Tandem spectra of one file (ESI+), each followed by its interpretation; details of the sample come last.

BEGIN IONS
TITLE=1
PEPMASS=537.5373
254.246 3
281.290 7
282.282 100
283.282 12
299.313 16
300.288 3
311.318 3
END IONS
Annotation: [M+H]+ of C34H68N2O2; a weak lead is N-[2-(hexadecanoylamino)ethyl]hexadecanamide, CCCCCCCCCCCCCCCC(=O)NCCNC(=O)CCCCCCCCCCCCCCC or something close to it. Likely class: Fatty Acyls. Elutes at 10.1 min.
Assigned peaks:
- 282.282 C18H36NO+
Chance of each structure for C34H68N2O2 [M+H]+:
- N-[2-(hexadecanoylamino)ethyl]hexadecanamide, CCCCCCCCCCCCCCCC(=O)NCCNC(=O)CCCCCCCCCCCCCCC (0.62)
- not listed (0.38)

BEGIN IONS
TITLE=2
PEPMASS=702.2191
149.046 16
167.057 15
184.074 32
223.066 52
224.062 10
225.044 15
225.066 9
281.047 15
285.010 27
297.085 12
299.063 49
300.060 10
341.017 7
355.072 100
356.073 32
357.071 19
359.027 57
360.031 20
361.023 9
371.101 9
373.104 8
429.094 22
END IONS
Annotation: Likely siloxane background ion. Elutes at 9.7 min.

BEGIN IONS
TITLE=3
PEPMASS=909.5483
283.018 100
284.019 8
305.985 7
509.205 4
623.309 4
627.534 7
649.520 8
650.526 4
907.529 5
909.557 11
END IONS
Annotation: Ion C47H83NaO13P+, likely [M+Na]+ of C47H83O13P; structure open. Likely class: Glycerophospholipids. Elutes at 13.2 min.

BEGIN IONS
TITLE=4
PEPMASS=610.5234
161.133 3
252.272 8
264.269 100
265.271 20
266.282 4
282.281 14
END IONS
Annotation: Probably Cer 40:7;O2, C40H67NO3, as [M+H]+. Elutes at 10.6 min.
Assigned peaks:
- 264.269 C18H34N+
- 266.282 C18H36N+
- 282.281 C18H36NO+

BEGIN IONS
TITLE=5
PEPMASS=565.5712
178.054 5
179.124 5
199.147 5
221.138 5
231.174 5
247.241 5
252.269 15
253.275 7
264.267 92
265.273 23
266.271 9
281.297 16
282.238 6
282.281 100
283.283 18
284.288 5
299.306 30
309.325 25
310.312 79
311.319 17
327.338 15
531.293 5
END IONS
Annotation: [M+H]+ of C36H72N2O2; a weak lead is N-[2-(hexadecanoylamino)ethyl]octadecanamide, CCCCCCCCCCCCCCCCCC(=O)NCCNC(=O)CCCCCCCCCCCCCCC or something close to it. Elutes at 10.0 min.
Assigned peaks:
- 199.147 C15H19+
- 231.174 C16H23O+
- 247.241 C18H31+
- 252.269 C17H34N+
- 264.267 C18H34N+
- 281.297 C18H37N2+
- 282.281 C18H36NO+
- 299.306 C18H39N2O+
- 309.325 C20H41N2+
- 310.312 C20H40NO+
- 327.338 C20H43N2O+
Chance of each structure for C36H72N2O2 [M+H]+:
- N-[2-(hexadecanoylamino)ethyl]octadecanamide, CCCCCCCCCCCCCCCCCC(=O)NCCNC(=O)CCCCCCCCCCCCCCC (0.70)
- not listed (0.30)

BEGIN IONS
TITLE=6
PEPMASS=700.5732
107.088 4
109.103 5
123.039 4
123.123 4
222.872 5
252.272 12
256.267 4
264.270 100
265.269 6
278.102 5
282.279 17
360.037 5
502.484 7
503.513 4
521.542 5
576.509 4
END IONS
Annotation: A weak lead: HexCer 34:1;O2, C40H77NO8, [M+H]+. Elutes at 10.6 min.
Assigned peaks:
- 264.270 C18H34N+
- 282.279 C18H36NO+
- 502.484 C30H64NO4+
- 503.513 C35H67O+

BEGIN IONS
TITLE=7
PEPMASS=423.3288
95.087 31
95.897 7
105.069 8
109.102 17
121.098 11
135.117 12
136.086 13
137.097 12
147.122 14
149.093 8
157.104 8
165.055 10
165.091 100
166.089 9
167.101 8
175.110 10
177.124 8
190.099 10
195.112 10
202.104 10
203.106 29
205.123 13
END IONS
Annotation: Best ion formula, uncertain: C29H43O2+. The call may need more than this one scan. Elutes at 9.8 min.
Assigned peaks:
- 95.087 C7H11+
- 105.069 C8H9+
- 109.102 C8H13+
- 135.117 C10H15+
- 137.097 C9H13O+
- 165.091 C10H13O2+
- 175.110 C12H15O+
- 203.106 C13H15O2+
- 205.123 C13H17O2+

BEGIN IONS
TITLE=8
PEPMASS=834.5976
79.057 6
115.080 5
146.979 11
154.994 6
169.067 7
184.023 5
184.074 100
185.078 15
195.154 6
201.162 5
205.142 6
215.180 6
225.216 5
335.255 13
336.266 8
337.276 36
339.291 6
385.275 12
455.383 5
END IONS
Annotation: Probably PC 40:6, C48H84NO8P, as [M+H]+. Elutes at 9.7 min.
Assigned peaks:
- 184.023 C7H6NO5+
- 201.162 C15H21+
- 205.142 C10H21O4+
- 215.180 C16H23+
- 335.255 C21H35O3+
- 339.291 C21H39O3+

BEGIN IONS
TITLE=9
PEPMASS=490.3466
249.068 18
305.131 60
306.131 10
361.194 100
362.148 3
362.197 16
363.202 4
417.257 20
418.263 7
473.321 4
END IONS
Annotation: Best ion formula, uncertain: C29H49NO3P+. Elutes at 9.5 min.
Assigned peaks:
- 305.131 C17H22O3P+
- 361.194 C21H30O3P+
- 417.257 C25H38O3P+ (loss of C4H11N)
Chance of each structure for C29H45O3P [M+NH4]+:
- CC(C)(C)c1ccc(OP(C)(=O)Oc2ccc(C(C)(C)C)cc2C(C)(C)C)c(C(C)(C)C)c1 (0.24)
- bis(2,4-ditert-butylphenyl) methyl phosphite, COP(Oc1ccc(C(C)(C)C)cc1C(C)(C)C)Oc1ccc(C(C)(C)C)cc1C(C)(C)C (0.07)
- not listed (0.69)

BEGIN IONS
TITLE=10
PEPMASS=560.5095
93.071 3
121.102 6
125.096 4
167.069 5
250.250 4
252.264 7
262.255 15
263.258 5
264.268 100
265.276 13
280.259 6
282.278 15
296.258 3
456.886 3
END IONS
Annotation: Ion C36H66NO3+, likely [M+H]+ of C36H65NO3; structure open. Elutes at 10.5 min.
Assigned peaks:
- 121.102 C9H13+
- 167.069 C9H11O3+
- 250.250 C17H32N+
- 262.255 C18H32N+
- 264.268 C18H34N+
- 282.278 C18H36NO+

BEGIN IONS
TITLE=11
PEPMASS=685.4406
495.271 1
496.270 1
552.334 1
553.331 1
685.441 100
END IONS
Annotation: [M+Na]+ of C42H63O4P; best candidate, uncertain: Tris(2,4-di-tert-butylphenyl)phosphate, CC(C)(C)c1ccc(OP(=O)(Oc2ccc(C(C)(C)C)cc2C(C)(C)C)Oc2ccc(C(C)(C)C)cc2C(C)(C)C)c(C(C)(C)C)c1. This ion alone may not settle the call. Elutes at 11.7 min.
Assigned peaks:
- 495.271 C30H40O4P+
- 685.441 C42H63NaO4P+ precursor

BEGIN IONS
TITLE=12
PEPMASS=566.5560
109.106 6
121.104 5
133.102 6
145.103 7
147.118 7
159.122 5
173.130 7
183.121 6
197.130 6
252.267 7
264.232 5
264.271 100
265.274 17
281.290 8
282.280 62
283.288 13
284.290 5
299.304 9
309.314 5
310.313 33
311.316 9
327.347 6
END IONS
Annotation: A weak lead: Cer 36:1;O2, C36H71NO3, [M+H]+. Elutes at 9.8 min.
Assigned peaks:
- 133.102 C10H13+
- 145.103 C11H13+
- 147.118 C11H15+
- 252.267 C17H34N+
- 264.232 C17H30NO+
- 264.271 C18H34N+
- 282.280 C18H36NO+
- 309.314 C21H41O+
- 310.313 C20H40NO+

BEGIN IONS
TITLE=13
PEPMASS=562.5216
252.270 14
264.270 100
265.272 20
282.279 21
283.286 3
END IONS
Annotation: A weak lead: Cer 36:3;O2, C36H67NO3, [M+H]+. Elutes at 11.1 min.
Assigned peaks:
- 252.270 C17H34N+
- 264.270 C18H34N+
- 282.279 C18H36NO+

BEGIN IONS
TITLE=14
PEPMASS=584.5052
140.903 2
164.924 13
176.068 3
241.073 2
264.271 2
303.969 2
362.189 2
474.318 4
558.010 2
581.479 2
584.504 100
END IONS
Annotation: The ion is C36H67NNaO3+. This ion alone may not settle the call. Elutes at 11.1 min.

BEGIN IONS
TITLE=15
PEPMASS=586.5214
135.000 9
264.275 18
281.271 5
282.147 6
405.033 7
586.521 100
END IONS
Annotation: The ion is C38H68NO3+. This scan alone may not settle the call. Elutes at 12.0 min.

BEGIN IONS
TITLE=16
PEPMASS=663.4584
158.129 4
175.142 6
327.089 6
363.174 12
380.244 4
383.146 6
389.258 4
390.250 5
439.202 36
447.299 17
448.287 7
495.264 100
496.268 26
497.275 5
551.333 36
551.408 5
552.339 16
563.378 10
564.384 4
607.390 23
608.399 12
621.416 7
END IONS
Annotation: [M+H]+ of C42H63O4P, probably Tris(2,4-di-tert-butylphenyl)phosphate, CC(C)(C)c1ccc(OP(=O)(Oc2ccc(C(C)(C)C)cc2C(C)(C)C)Oc2ccc(C(C)(C)C)cc2C(C)(C)C)c(C(C)(C)C)c1. Likely class: Organic phosphoric acids and derivatives. Elutes at 11.8 min.
Assigned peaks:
- 439.202 C26H32O4P+
- 447.299 C27H44O3P+
- 495.264 C30H40O4P+
- 497.275 C30H42O4P+
- 551.333 C34H48O4P+
- 607.390 C38H56O4P+ (loss of C4H8)
Chance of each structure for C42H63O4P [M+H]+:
- Tris(2,4-di-tert-butylphenyl)phosphate, CC(C)(C)c1ccc(OP(=O)(Oc2ccc(C(C)(C)C)cc2C(C)(C)C)Oc2ccc(C(C)(C)C)cc2C(C)(C)C)c(C(C)(C)C)c1 (0.80)
- not listed (0.20)

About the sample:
Organism or sample type: Mus musculus
Instrument: maXis
Extract: methanol-water (7:3)
Background: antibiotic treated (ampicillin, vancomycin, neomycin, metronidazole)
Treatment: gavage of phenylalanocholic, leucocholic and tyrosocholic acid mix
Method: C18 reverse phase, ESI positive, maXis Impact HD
Material: jejunum
Health: healthy
Data set: Antibiotic Mice All Tissue
Tags: Antibiotics, Bile Acids, Mice tissue
